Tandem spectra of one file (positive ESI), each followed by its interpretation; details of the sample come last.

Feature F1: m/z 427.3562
- 165.0911 ... 100 (C10H13O2+)
- 123.0406 ... 21
- 191.1066 ... 21 (C12H15O2+)
- 163.1100 ... 20
- 195.0986 ... 17
- 181.0839 ... 16
- 137.0972 ... 16 (C9H13O+)
- 123.0787 ... 14
- 149.0969 ... 13 (C10H13O+)
- 177.0865 ... 12
- 295.1483 ... 12
- 205.1235 ... 11 (C13H17O2+)
- 223.0945 ... 11
- 237.1093 ... 11
- 137.0576 ... 11
- 121.1013 ... 9 (C9H13+)
- 179.0687 ... 9
- 209.0765 ... 9
- 123.1172 ... 9 (C9H15+)
- 109.1021 ... 9 (C8H13+)
- 203.1027 ... 8
- 107.0861 ... 8 (C8H11+)
Best ion formula, uncertain: C29H47O2+. Class: Prenol lipids. (p = 0.81). It comes off at 494 s.

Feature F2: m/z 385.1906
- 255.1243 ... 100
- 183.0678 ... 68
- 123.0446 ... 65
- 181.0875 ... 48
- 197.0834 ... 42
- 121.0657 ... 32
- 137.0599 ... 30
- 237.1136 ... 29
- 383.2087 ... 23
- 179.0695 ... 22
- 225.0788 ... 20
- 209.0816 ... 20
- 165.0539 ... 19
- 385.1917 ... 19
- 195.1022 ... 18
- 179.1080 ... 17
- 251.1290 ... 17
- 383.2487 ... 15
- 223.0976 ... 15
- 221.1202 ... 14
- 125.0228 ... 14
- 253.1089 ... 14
Probably not a sample metabolite as such: calcium adduct ion, CaC17H33N2O3S+. (p = 0.59). It comes off at 722 s.

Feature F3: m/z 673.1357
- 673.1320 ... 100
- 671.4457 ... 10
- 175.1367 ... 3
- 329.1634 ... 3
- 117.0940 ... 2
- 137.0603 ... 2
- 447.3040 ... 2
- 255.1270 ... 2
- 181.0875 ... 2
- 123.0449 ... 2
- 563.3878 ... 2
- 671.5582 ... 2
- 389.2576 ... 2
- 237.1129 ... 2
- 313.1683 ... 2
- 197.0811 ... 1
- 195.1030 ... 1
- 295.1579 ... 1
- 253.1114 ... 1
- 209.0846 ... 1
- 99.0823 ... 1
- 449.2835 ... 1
Low-mass fragments fit 99.0823 C6H11O+. No formula scored well. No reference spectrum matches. It comes off at 600 s.

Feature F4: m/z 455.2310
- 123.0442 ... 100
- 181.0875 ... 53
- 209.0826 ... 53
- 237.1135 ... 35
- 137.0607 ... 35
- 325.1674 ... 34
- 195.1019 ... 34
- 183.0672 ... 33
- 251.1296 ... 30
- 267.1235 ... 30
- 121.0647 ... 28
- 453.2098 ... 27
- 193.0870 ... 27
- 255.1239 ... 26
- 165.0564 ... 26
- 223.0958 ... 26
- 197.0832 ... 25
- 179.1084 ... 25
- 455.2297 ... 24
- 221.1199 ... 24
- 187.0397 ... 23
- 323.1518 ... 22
Candidate ion formulas, none certain: C23H35O9+ (95% of fragment height). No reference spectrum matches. It comes off at 724 s.

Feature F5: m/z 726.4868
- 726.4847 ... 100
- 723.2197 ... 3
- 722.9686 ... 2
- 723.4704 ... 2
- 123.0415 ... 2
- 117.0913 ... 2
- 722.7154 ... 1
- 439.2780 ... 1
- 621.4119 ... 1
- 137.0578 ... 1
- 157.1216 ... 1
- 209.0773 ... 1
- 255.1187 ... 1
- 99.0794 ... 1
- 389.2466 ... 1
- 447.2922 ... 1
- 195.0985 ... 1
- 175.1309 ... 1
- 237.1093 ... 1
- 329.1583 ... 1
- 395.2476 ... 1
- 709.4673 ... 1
Mass differences fit NH3 to 709.4673. No formula scored well. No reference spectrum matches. It comes off at 620 s.

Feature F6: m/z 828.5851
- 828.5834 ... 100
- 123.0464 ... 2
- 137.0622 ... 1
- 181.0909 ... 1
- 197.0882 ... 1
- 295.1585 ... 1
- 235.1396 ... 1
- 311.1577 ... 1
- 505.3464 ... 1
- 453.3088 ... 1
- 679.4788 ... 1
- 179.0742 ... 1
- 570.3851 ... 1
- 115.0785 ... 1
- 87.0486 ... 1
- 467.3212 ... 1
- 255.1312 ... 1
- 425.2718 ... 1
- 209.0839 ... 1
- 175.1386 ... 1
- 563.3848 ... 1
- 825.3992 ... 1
No formula scored well. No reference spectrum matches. It comes off at 652 s.

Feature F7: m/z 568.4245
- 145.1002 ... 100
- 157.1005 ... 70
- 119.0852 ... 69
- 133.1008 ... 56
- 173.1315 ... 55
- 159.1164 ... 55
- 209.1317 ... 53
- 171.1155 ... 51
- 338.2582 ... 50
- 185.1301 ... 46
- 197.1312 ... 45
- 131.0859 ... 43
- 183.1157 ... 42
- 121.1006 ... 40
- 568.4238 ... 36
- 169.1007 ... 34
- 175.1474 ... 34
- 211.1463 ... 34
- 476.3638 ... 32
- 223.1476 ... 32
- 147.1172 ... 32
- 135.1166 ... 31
No formula scored well. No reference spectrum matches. It comes off at 548 s.

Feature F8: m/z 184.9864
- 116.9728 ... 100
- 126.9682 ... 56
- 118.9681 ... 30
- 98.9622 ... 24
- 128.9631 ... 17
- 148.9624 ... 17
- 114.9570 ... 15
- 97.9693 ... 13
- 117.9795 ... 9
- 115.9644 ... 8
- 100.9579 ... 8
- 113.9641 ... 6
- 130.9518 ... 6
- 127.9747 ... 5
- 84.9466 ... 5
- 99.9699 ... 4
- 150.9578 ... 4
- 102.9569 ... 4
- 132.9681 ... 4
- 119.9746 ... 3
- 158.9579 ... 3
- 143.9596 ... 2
Likely inorganic or metal-containing ion. (p = 0.80). It comes off at 740 s.

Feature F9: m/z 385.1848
- 255.1210 ... 100 (C11H20NaO5+)
- 123.0427 ... 57 (C5H8NaO2+)
- 183.0642 ... 55 (C7H12NaO4+)
- 181.0846 ... 42 (C8H14NaO3+)
- 137.0586 ... 26 (C6H10NaO2+)
- 237.1095 ... 23 (C11H18NaO4+)
- 197.0796 ... 23 (C8H14NaO4+)
- 253.1040 ... 23 (C11H18NaO5+)
- 295.1563 ... 21 (C16H23O5+ loss of CH7NaO3)
- 195.1015 ... 19
- 179.0695 ... 19 (C8H12NaO3+)
- 209.0793 ... 18 (C9H14NaO4+)
- 121.0645 ... 17 (C8H9O+)
- 251.1251 ... 17 (C12H20NaO4+)
- 223.0947 ... 16 (C10H16NaO4+)
- 125.0224 ... 15 (C4H6NaO3+)
- 165.0526 ... 14 (C7H10NaO3+)
- 385.1844 ... 14 (C17H30NaO8+ precursor)
- 193.0838 ... 13 (C9H14NaO3+)
- 135.0805 ... 13 (C9H11O+)
- 179.1051 ... 12 (C9H16NaO2+)
- 197.1167 ... 12
Best ion formula, uncertain: C17H30NaO8+. (p = 0.60). It comes off at 629 s.

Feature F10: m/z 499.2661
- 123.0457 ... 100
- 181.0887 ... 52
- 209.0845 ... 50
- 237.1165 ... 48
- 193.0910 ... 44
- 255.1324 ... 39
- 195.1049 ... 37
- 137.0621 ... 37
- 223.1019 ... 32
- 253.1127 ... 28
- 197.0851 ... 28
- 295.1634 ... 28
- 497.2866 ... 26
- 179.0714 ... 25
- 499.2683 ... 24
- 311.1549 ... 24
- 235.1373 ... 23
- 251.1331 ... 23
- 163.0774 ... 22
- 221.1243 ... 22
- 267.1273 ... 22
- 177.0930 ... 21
Low-mass fragments fit 123.0457 C7H7O2+. No formula scored well. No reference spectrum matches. It comes off at 709 s.

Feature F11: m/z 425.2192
- 123.0431 ... 100 (C5H8NaO2+)
- 237.1125 ... 54
- 295.1548 ... 49
- 193.0855 ... 41
- 181.0858 ... 37
- 223.0971 ... 33
- 195.1011 ... 32
- 179.0705 ... 32 (C10H11O3+)
- 423.2050 ... 31
- 423.2357 ... 27
- 235.1342 ... 25 (C14H19O3+)
- 293.1422 ... 24
- 179.1056 ... 24 (C9H16NaO2+)
- 183.0657 ... 23 (C9H11O4+)
- 251.1286 ... 22
- 425.2189 ... 21 (C20H34NaO8+ precursor)
- 255.1230 ... 19
- 277.1438 ... 19 (C14H22NaO4+)
- 137.0597 ... 19 (C8H9O2+)
- 177.0909 ... 18
- 365.2019 ... 18
- 209.0801 ... 17 (C9H14NaO4+)
Best ion formula, uncertain: C20H34NaO8+. A better scan would help confirm this. (p = 0.62). It comes off at 727 s.

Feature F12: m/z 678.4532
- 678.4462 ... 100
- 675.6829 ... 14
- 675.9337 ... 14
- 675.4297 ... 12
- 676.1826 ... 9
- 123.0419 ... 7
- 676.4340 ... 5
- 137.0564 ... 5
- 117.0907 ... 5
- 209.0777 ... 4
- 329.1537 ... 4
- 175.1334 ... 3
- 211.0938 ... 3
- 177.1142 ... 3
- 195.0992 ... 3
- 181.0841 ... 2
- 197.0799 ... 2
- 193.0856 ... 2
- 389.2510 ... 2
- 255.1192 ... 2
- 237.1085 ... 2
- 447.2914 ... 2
No formula scored well. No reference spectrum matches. It comes off at 573 s.

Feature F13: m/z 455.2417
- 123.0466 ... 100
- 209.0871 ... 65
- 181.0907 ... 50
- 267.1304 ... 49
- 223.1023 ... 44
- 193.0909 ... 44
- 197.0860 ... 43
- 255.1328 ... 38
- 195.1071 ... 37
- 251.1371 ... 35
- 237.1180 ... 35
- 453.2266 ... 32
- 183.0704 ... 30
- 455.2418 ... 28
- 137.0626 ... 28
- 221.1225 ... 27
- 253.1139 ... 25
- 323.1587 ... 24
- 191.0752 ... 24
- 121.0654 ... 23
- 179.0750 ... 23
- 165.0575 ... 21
Best ion formula, uncertain: C27H35O6+. The call may need more than this one scan. Much of the strong signal is not assigned to this ion. It comes off at 699 s.

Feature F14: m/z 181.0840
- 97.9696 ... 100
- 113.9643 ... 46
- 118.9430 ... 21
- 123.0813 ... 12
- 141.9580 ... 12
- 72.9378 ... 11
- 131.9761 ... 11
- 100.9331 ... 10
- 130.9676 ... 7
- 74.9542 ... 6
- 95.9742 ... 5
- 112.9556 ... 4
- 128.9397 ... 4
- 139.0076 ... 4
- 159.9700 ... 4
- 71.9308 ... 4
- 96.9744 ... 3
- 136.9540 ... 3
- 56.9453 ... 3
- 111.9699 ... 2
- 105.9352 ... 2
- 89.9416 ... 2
Likely inorganic or metal-containing ion. (p = 0.80). It comes off at 748 s.

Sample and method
Species: Mus musculus
MS platform: maXis
Preparation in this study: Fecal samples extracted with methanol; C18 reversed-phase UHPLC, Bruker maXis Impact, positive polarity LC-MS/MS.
This injection: material: feces; extract: methanol; method: C18 RP-UHPLC, positive mode, maXis Impact
Data set: SEED Mouse Fecal
Accession: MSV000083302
